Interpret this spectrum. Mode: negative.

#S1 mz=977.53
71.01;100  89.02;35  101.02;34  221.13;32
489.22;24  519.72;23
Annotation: C48H81O20-; most likely C48H82O20 as [M-H]-. No structure assigned.
